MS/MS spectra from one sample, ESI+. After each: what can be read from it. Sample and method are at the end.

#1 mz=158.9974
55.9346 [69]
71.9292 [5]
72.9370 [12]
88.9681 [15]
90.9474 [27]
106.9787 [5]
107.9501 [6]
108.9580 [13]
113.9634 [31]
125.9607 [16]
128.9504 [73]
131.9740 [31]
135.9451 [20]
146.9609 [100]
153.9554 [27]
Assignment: Reads as inorganic or metal-containing ion. Confidence 0.80. Retention time: 1.4 min.

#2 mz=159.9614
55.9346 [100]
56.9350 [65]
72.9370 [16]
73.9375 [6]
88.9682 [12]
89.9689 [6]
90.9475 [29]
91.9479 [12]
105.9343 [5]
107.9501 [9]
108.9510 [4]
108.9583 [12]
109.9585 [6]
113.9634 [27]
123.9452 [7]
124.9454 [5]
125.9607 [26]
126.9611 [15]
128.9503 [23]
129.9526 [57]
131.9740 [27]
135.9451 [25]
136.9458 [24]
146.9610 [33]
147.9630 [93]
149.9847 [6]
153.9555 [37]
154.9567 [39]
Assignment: Reads as inorganic or metal-containing ion. Confidence 0.80. Retention time: 1.6 min.

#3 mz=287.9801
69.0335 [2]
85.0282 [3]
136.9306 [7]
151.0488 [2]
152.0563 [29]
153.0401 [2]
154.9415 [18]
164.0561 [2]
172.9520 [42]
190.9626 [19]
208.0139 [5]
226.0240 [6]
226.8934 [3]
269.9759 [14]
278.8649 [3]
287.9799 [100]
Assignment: Reads as inorganic or metal-containing ion. Confidence 0.65. Retention time: 1.6 min.

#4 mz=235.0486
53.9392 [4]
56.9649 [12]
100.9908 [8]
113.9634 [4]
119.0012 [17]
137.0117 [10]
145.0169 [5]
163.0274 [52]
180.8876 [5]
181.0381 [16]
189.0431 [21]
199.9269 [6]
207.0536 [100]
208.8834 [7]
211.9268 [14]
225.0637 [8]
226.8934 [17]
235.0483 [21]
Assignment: Reads as metal adduct ion. Confidence 0.90. Retention time: 2.0 min.

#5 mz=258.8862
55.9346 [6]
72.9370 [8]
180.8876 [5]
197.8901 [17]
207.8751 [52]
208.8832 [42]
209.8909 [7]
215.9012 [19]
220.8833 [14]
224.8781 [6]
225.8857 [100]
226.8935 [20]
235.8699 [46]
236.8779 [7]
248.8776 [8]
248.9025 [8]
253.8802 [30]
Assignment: Reads as inorganic or metal-containing ion. Confidence 0.80. Retention time: 2.1 min.

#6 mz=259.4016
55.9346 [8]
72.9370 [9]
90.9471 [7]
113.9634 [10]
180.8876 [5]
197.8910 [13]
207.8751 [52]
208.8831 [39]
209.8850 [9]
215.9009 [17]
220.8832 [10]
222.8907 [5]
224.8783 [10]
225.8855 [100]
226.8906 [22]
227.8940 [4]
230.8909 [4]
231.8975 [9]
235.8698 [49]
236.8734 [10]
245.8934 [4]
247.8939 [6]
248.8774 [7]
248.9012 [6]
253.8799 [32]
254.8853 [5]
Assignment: Reads as inorganic or metal-containing ion. Confidence 0.80. Retention time: 2.2 min.

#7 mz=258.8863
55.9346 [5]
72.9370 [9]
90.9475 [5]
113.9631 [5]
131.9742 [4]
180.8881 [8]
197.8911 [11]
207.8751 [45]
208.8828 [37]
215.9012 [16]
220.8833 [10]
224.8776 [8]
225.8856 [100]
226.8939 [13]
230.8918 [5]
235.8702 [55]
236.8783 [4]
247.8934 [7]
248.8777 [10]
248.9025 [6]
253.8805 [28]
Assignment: Reads as inorganic or metal-containing ion. Confidence 0.80. Retention time: 2.8 min.

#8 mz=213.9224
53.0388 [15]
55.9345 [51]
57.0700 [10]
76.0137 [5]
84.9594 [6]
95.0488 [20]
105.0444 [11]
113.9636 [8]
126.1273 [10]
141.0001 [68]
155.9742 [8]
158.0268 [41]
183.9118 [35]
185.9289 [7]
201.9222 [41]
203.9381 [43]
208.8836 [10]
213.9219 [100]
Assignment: Reads as inorganic or metal-containing ion. Confidence 0.80. Retention time: 3.2 min.

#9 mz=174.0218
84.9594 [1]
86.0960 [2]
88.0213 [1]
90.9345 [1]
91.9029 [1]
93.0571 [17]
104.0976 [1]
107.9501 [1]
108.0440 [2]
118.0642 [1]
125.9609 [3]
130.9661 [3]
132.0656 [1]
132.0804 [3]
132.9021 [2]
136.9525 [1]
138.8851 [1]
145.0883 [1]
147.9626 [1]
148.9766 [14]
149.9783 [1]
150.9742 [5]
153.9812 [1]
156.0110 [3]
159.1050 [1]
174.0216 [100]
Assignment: Likely formula C6H7NO3S ([M+H]+, ion C6H8NO3S+). Retention time: 3.3 min.

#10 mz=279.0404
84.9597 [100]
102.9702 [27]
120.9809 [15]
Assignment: Reads as inorganic or metal-containing ion. Confidence 0.80. Retention time: 4.1 min.

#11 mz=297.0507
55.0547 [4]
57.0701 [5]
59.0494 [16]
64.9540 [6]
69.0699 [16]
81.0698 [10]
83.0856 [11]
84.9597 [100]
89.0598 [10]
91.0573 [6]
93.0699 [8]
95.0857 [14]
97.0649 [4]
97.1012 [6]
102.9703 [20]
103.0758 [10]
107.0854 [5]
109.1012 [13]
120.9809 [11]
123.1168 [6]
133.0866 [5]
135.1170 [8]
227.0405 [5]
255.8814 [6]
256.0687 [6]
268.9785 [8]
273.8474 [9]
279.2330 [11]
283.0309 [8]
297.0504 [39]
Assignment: No confident formula. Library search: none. Retention time: 4.2 min.

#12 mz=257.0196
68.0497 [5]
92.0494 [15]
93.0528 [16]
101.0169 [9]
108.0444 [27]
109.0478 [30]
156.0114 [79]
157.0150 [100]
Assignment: No confident formula. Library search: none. Retention time: 4.2 min.

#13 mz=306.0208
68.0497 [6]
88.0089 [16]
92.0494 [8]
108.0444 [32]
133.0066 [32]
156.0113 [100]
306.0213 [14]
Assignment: Candidate ion formulas, none certain: C9H12N3O5S2+ (score 0.87, explains 94%). The first would be C9H11N3O5S2 as [M+H]+. Under C9H12N3O5S2+: fragments: 156.0113 C6H6NO2S+, 133.0066 C3H5N2O2S+, 108.0444 C6H6NO+, 92.0494 C6H6N+, 68.0497 C4H6N+. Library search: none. Retention time: 4.2 min.

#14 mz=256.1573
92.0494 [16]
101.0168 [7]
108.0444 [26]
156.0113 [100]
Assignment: No confident formula. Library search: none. Retention time: 4.3 min.

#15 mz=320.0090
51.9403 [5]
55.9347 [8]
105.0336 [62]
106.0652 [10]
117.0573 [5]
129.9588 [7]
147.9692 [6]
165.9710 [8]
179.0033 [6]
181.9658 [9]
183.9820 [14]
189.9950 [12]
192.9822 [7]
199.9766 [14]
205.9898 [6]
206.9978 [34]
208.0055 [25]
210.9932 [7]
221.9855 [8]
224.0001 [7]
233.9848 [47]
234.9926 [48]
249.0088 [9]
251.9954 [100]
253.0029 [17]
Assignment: Reads as iron adduct ion (FeC12H12N2O5+). This scan alone may not settle the call. Confidence 0.71. Retention time: 4.3 min.

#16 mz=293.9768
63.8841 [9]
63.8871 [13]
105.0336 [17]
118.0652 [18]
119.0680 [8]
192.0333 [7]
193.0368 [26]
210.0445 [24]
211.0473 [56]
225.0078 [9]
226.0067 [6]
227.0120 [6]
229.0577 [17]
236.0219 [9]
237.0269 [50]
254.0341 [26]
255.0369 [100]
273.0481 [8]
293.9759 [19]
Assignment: Tentative composition C9H9KN3O2S2+. Another ion of the same compound would help confirm this. Much of the strong signal is not assigned to this ion. Retention time: 4.3 min.

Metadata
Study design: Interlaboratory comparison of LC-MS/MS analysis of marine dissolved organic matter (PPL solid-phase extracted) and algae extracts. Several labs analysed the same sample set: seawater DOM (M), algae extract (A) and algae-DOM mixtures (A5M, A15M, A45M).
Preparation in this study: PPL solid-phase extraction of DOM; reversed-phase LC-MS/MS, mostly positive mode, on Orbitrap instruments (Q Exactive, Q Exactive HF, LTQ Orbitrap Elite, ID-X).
Sample metadata: method: laboratory 16; run type: pooled QC
Data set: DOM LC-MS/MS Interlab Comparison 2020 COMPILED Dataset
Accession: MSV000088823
